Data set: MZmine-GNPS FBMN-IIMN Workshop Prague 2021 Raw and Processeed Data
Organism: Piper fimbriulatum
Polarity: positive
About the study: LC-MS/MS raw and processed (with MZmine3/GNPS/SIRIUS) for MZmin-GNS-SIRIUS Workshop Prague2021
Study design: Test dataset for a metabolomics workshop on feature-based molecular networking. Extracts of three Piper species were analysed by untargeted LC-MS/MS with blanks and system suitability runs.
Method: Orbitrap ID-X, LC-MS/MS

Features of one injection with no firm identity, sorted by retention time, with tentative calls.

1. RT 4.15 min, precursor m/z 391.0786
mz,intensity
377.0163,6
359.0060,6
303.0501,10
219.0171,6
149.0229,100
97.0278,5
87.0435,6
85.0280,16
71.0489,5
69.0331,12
Low-mass fragments fit 97.0278 C5H5O2+, 87.0435 C4H7O2+, 85.0280 C4H5O2+, 71.0489 C4H7O+, 69.0331 C4H5O+. No formula scored well. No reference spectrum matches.

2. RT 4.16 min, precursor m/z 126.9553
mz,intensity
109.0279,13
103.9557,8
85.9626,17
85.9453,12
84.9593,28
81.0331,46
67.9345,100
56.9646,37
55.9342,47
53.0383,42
No formula scored well. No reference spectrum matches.

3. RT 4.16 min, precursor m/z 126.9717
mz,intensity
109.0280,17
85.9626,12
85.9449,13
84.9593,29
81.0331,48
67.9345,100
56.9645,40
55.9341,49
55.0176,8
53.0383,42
Likely iron adduct ion: FeC3H5NO+. (p = 0.97)
